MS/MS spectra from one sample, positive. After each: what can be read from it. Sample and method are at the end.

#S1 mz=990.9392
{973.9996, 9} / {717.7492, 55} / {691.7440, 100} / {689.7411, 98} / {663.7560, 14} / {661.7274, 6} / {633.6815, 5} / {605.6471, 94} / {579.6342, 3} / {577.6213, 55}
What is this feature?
Tentative composition C63H124NO6+. Confidence 0.70. RT = 74.2 min

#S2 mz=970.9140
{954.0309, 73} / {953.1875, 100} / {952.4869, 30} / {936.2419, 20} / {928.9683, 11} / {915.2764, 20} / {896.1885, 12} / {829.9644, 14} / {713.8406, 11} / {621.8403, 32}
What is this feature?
Tentative composition C63H120NO5+. A better scan would help confirm this. RT = 73.9 min

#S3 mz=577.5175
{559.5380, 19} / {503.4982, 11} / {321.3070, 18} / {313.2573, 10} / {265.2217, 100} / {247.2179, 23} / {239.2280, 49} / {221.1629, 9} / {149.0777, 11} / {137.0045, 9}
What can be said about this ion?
Ion formula C37H69O4+; adduct and structure open. A better scan would help confirm this. Much of the strong signal is not assigned to this ion. RT = 74.1 min

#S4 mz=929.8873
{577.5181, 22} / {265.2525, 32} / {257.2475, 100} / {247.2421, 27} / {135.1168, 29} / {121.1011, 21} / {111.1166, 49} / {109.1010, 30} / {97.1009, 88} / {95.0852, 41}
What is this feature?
Peaks explained: 257.2475 C16H33O2+, 111.1166 C8H15+, 97.1009 C7H13+. Likely formula C61H116O5 ([M+H]+, ion C61H117O5+). Confidence 0.81. RT = 74.0 min

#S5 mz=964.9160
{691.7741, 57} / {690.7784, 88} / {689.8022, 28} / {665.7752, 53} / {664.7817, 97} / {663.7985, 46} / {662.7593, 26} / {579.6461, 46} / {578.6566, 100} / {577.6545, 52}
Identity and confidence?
Tentative composition C61H120NO6+. What was isolated is the M+2 isotope of that ion. RT = 73.7 min

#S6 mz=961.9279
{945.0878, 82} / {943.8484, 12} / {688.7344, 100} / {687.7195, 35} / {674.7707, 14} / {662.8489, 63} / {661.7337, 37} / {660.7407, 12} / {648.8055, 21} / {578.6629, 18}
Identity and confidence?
Tentative composition C62H122NO5+. What was isolated is the M+1 isotope of that ion. RT = 74.3 min

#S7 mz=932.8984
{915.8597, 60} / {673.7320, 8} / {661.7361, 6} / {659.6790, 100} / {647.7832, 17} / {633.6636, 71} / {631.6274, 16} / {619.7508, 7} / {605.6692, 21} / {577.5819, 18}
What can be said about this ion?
Tentative composition C60H118NO5+. A better scan would help confirm this. RT = 73.8 min

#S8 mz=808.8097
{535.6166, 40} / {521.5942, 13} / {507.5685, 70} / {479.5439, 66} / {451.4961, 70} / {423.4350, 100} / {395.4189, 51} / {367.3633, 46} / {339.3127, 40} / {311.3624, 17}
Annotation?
Tentative composition C52H106NO4+. A better scan would help confirm this. RT = 73.8 min

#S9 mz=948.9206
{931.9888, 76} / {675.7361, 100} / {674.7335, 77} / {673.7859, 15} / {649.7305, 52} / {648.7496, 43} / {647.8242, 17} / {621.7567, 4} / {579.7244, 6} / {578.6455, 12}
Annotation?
Tentative composition C61H120NO5+. What was isolated is the M+2 isotope of that ion. RT = 74.0 min

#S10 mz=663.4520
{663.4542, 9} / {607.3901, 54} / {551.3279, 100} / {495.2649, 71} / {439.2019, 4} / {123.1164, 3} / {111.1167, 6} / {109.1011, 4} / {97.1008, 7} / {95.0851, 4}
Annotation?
Fragment formulas: 551.3279 C34H48O4P+, 495.2649 C30H40O4P+. [M+H]+ of C42H63O4P; best candidate, uncertain: Tris(2,4-di-tert-butylphenyl)phosphate, CC(C)(C)c1ccc(OP(=O)(Oc2ccc(C(C)(C)C)cc2C(C)(C)C)Oc2ccc(C(C)(C)C)cc2C(C)(C)C)c(C(C)(C)C)c1. Class: Organic phosphoric acids and derivatives. Confidence 0.53. RT = 74.2 min.
Candidates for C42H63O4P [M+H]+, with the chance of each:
Tris(2,4-di-tert-butylphenyl)phosphate, CC(C)(C)c1ccc(OP(=O)(Oc2ccc(C(C)(C)C)cc2C(C)(C)C)Oc2ccc(C(C)(C)C)cc2C(C)(C)C)c(C(C)(C)C)c1 (0.53)
tris(3,5-ditert-butylphenyl) phosphate, CC(C)(C)c1cc(OP(=O)(Oc2cc(C(C)(C)C)cc(C(C)(C)C)c2)Oc2cc(C(C)(C)C)cc(C(C)(C)C)c2)cc(C(C)(C)C)c1 (0.04)
none of these (0.43)

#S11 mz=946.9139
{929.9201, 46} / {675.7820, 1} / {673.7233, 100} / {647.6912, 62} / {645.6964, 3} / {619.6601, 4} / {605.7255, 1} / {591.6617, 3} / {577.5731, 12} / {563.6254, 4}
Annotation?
Tentative composition C61H120NO5+. A better scan would help confirm this. Confidence 0.90. RT = 74.0 min

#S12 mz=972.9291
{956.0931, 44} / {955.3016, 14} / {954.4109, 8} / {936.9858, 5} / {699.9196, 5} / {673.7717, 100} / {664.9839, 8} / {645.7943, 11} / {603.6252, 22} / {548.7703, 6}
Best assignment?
Tentative composition C63H122NO5+. A better scan would help confirm this. RT = 74.0 min

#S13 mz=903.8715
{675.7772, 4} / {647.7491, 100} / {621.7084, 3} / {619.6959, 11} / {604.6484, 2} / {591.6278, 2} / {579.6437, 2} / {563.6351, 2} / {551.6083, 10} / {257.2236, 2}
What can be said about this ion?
Tentative composition C59H115O5+. A better scan would help confirm this. RT = 74.1 min

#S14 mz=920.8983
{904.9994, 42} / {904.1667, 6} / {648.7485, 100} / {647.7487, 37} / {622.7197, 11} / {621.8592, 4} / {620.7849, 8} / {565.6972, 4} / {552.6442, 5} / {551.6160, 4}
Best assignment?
Tentative composition C59H118NO5+. A better scan would help confirm this. RT = 74.0 min

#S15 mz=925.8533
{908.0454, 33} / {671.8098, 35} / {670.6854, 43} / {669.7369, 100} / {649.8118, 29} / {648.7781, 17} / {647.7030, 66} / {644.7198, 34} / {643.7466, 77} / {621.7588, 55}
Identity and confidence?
Tentative composition C59H114NaO5+. Another ion of the same compound would help confirm this. RT = 74.3 min

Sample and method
Organism: Homo sapiens
Instrument: LTQ Orbitrap Velos
Time: 24 hours
Material: Calu-3 2B4 cells
Treatment: mock infection
Method: lipidomics, positive mode
Data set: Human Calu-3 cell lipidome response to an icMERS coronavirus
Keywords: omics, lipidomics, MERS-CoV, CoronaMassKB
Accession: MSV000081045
